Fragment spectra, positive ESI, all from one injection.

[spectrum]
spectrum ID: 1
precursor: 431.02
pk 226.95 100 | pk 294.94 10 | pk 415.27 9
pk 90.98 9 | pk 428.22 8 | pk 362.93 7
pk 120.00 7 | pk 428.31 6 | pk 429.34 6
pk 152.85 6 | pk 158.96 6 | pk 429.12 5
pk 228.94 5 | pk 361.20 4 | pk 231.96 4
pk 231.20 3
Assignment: Reads as inorganic or metal-containing ion. Confidence 0.80. RT 606 s.

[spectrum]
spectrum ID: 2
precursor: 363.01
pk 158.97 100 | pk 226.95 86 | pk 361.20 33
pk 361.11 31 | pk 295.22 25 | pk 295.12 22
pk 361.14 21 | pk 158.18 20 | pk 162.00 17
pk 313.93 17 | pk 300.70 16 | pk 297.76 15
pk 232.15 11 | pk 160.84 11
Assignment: Reads as inorganic or metal-containing ion. A better scan would help confirm this. Confidence 0.57. RT 609 s.

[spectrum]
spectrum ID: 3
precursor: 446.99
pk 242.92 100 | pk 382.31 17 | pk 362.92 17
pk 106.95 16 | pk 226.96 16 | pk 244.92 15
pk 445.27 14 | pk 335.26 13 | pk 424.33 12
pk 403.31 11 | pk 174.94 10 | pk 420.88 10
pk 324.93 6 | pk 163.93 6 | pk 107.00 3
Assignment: Reads as inorganic or metal-containing ion. Confidence 0.65. RT 604 s.

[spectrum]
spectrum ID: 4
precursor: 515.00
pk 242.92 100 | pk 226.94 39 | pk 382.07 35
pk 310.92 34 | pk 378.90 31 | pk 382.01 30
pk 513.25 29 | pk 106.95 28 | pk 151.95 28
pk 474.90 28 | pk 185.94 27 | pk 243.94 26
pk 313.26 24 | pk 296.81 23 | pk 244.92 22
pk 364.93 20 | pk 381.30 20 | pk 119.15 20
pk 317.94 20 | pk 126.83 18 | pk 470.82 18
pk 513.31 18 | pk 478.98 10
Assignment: Reads as inorganic or metal-containing ion. Confidence 0.65. RT 605 s.

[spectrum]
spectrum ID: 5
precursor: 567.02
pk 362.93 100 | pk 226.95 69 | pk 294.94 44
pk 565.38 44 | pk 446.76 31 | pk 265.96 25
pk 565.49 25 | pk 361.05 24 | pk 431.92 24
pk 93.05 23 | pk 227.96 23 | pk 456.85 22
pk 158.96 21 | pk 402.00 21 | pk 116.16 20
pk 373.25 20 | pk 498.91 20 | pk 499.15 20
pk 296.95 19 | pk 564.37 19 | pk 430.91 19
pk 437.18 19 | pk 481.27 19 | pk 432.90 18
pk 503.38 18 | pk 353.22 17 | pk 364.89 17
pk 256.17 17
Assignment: Reads as inorganic or metal-containing ion. Confidence 0.65. RT 543 s.

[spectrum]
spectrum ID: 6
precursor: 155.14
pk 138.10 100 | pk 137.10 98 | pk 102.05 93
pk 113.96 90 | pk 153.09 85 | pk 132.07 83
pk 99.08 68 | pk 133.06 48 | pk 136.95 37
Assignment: C10H19O+; most likely C10H18O as [M+H]+. No structure assigned. RT 219 s.

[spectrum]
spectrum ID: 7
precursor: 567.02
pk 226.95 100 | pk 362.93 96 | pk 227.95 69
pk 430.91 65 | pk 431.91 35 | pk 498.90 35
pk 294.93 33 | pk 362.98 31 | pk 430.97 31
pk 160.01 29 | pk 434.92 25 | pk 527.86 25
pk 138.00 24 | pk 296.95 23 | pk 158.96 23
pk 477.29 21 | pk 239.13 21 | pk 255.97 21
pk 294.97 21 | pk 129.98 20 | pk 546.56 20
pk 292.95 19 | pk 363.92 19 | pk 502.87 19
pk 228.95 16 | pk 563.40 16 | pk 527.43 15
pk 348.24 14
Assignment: Reads as inorganic or metal-containing ion. Confidence 0.65. RT 609 s.

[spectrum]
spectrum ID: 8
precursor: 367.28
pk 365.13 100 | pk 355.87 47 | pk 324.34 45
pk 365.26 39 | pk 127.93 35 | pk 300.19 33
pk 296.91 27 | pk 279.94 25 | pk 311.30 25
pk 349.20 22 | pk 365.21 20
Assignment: Tentative composition C24H35N2O+. RT 439 s.

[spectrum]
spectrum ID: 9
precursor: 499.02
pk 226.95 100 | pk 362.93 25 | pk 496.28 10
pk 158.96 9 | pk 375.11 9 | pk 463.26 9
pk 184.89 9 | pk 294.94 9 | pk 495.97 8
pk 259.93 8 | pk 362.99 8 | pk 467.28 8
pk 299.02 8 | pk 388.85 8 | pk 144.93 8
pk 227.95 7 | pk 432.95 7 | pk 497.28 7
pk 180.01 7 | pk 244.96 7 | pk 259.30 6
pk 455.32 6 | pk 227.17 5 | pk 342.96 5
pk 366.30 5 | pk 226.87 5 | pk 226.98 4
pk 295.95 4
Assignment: Reads as inorganic or metal-containing ion. A better scan would help confirm this. Confidence 0.77. RT 608 s.

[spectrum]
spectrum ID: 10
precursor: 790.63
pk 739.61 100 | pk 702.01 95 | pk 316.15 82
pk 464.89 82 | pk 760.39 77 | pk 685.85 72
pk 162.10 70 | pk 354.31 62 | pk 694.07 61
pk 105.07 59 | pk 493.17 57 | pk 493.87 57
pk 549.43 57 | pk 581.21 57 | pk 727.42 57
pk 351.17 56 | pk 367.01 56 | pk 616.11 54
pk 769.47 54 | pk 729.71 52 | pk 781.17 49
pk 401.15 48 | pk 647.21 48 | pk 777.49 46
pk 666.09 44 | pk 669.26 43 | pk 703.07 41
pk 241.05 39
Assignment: Tentative composition C44H89NO8P+. RT 195 s.

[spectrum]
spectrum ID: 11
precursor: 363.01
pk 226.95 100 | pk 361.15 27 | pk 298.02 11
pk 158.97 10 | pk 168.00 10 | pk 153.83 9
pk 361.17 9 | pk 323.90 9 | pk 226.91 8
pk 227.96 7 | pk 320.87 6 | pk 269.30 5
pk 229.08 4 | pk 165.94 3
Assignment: Reads as inorganic or metal-containing ion. A better scan would help confirm this. Confidence 0.57. RT 567 s.

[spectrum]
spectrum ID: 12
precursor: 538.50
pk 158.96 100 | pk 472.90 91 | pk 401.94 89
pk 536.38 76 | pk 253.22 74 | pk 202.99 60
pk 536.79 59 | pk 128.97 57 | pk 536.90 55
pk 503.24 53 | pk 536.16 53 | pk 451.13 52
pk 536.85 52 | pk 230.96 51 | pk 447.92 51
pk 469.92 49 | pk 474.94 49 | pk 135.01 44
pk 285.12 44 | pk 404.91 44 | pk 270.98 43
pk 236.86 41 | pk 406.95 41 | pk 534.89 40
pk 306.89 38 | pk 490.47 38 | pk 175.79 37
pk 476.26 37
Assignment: Reads as inorganic or metal-containing ion. Confidence 0.65. RT 538 s.

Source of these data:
Organism listed for the study: Homo sapiens
MS platform: maXis
Preparation in this study: Moist swabs (50% ethanol), extracted in ethanol-water (1:1); reverse-phase C18 LC, ESI positive, Bruker maXis Impact MS/MS.
Study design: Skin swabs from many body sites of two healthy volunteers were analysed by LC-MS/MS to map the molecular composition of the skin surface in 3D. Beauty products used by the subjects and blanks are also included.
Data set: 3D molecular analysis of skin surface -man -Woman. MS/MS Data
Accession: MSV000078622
